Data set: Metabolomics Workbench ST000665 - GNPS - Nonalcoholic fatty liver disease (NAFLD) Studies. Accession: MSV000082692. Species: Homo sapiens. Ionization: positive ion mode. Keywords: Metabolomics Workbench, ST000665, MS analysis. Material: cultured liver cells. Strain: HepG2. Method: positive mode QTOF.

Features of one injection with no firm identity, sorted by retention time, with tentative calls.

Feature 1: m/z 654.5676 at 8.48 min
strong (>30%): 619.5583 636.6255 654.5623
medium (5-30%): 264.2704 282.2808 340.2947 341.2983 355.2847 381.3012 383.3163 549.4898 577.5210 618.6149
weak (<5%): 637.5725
Tentative composition C39H76NO6+.
Annotated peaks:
- 654.5623 C39H76NO6+ precursor
- 619.5583 C39H73NO4+•
- 577.5210 C37H69O4+ (C2H7NO2 lost)
- 549.4898 C35H65O4+
- 383.3163 C23H43O4+
- 381.3012 C23H41O4+
- 355.2847 C21H39O4+
- 282.2808 C18H36NO+
- 264.2704 C18H34N+

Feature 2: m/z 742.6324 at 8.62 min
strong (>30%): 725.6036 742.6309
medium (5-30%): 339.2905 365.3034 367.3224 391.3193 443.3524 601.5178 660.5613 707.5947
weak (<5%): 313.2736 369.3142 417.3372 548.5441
Composition C47H84NO5+; not identified further. Likely class: Glycerolipids.
Annotated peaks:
- 742.6309 C47H84NO5+ precursor
- 707.5947 C47H79O4+ (H2O + NH3 lost)
- 660.5613 C41H74NO5+ (C6H10 lost)
- 601.5178 C39H69O4+
- 548.5441 C36H70NO2+
- 443.3524 C29H47O3+
- 417.3372 C27H45O3+
- 391.3193 C25H43O3+
- 369.3142 C26H41O+
- 367.3224 C23H43O3+
- 365.3034 C23H41O3+
- 339.2905 C21H39O3+
- 313.2736 C19H37O3+

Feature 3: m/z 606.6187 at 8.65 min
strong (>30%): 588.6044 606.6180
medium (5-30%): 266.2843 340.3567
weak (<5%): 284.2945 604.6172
Composition C40H80NO2+; not identified further.
Annotated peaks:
- 606.6180 C40H80NO2+ precursor
- 340.3567 C22H46NO+
- 284.2945 C18H38NO+
- 266.2843 C18H36N+
Candidates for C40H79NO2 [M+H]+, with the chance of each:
- N-[(E,2S,3R)-3-hydroxyoctadec-4-en-2-yl]docosanamide, CCCCCCCCCCCCCC=CC(O)C(C)NC(=O)CCCCCCCCCCCCCCCCCCCCC, p=0.43
- CCCCCCCCCCCCCC=CC(O)CCNC(=O)CCCCCCCCCCCCCCCCCCCCC (in silico), p=0.03
- CCCCCCCCCCCCCC=CCC(CO)NC(=O)CCCCCCCCCCCCCCCCCCCCC (in silico), p=0.03
- other, p=0.51

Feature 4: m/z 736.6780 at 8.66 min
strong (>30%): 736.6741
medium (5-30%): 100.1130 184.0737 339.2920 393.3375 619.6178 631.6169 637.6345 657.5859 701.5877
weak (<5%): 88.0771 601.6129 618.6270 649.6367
Low-mass fragments fit 100.1130 C6H14N+.

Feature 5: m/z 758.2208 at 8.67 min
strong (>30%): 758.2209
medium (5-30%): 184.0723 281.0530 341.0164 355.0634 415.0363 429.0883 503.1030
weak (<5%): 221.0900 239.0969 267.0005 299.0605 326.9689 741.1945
Likely siloxane background ion.

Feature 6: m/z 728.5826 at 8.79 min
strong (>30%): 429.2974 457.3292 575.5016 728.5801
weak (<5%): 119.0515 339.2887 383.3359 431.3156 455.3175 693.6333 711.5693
Tentative composition C45H78NO6+.
Annotated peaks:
- 728.5801 C45H78NO6+ precursor
- 575.5016 C37H67O4+
- 457.3292 C29H45O4+
- 455.3175 C29H43O4+
- 431.3156 C27H43O4+
- 339.2887 C21H39O3+

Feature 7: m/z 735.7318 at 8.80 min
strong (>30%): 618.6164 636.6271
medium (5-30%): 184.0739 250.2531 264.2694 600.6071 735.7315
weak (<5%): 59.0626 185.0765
A weak lead: Cer 47:2;O2, C47H91NO3, [M+NH4]+.
Annotated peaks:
- 735.7315 C47H95N2O3+ precursor
- 636.6271 C41H82NO3+ (C6H13N lost)
- 618.6164 C41H80NO2+
- 264.2694 C18H34N+
- 250.2531 C17H32N+

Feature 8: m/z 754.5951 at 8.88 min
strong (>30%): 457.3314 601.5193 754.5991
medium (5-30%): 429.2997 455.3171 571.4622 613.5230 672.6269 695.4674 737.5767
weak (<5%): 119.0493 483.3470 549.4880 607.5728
Tentative composition C47H80NO6+.
Annotated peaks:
- 754.5991 C47H80NO6+ precursor
- 737.5767 C47H77O6+ (NH3 lost)
- 613.5230 C40H69O4+
- 601.5193 C39H69O4+
- 571.4622 C36H61NO4+•
- 549.4880 C35H65O4+
- 483.3470 C31H47O4+
- 457.3314 C29H45O4+
- 455.3171 C29H43O4+
- 429.2997 C27H41O4+
- 119.0493 C8H7O+

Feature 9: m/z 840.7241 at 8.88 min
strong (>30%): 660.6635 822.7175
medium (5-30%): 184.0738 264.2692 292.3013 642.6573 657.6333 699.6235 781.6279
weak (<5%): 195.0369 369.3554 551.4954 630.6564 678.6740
C50H98NO8+; most likely C50H97NO8 as [M+H]+. No structure assigned. This scan alone may not settle the call.
Annotated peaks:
- 822.7175 C50H96NO7+ (H2O lost)
- 678.6740 C44H88NO3+
- 660.6635 C44H86NO2+
- 642.6573 C44H84NO+
- 292.3013 C20H38N+
- 264.2692 C18H34N+
- 184.0738 C9H12O4+•

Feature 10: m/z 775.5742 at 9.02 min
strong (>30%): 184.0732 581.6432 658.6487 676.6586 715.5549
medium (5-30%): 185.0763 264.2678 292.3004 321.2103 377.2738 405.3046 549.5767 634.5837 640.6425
Tentative composition C45H80N2O6P+.

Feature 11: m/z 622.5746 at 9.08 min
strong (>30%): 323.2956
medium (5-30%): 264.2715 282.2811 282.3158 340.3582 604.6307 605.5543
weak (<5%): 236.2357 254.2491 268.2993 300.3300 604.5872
Tentative composition C39H76NO4+.
Annotated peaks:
- 605.5543 C39H73O4+ (NH3 lost)
- 340.3582 C22H46NO+
- 323.2956 C21H39O2+
- 282.3158 C19H40N+
- 282.2811 C18H36NO+
Candidates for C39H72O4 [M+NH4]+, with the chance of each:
- 2-[(Z)-octadec-9-enoyl]oxypropyl (Z)-octadec-9-enoate, CCCCCCCCC=CCCCCCCCC(=O)OCC(C)OC(=O)CCCCCCCC=CCCCCCCCC, p=0.17
- 3-[(Z)-octadec-9-enoyl]oxypropyl (Z)-octadec-9-enoate, CCCCCCCCC=CCCCCCCCC(=O)OCCCOC(=O)CCCCCCCC=CCCCCCCCC, p=0.08
- other, p=0.75

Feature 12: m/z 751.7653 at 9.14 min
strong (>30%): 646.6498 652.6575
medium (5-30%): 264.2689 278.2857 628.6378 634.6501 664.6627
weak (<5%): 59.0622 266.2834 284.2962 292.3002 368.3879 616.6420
Ranked ion formulas (unconfirmed): C48H99N2O3+ (64% of fragment height).

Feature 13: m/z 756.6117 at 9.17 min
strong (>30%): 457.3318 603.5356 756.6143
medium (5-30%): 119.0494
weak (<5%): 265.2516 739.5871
C47H82NO6+; most likely C47H78O6 as [M+NH4]+. No structure assigned.
Annotated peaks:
- 756.6143 C47H82NO6+ precursor
- 603.5356 C39H71O4+
- 457.3318 C29H45O4+
- 119.0494 C8H7O+
Candidates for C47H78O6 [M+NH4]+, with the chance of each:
- CCCCCCCCC=CCCCCCCCC(=O)OCC(COC(=O)c1ccccc1C)OC(=O)CCCCCCCC=CCCCCCCCC (in silico), p=0.07
- CCCCCCCCC=CCCCCCCCC(=O)OCC(COC(=O)CCCCCCCC=CCCCCCCCC)OC(=O)Cc1ccccc1 (in silico), p=0.03
- CCCCCCCCC=CCCCCCCCC(=O)OCC(COC(=O)Cc1ccccc1)OC(=O)CCCCCCCC=CCCCCCCCC (in silico), p=0.03
- CCCCCCCCC=CCCCCCCCC(=O)OCC(COC(=O)c1ccc(C)cc1)OC(=O)CCCCCCCC=CCCCCCCCC (in silico), p=0.03
- other, p=0.84

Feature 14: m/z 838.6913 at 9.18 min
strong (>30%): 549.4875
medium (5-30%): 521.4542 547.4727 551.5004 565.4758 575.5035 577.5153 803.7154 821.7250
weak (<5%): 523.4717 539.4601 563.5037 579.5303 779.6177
Tentative composition C53H92NO6+.
Annotated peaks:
- 779.6177 C50H83O6+ (C3H9N lost)
- 575.5035 C37H67O4+
- 551.5004 C35H67O4+
- 549.4875 C35H65O4+
- 547.4727 C35H63O4+
- 523.4717 C33H63O4+
- 521.4542 C33H61O4+

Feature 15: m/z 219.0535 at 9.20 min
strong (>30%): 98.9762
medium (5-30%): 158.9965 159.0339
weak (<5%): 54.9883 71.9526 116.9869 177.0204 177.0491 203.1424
Likely metal adduct ion.
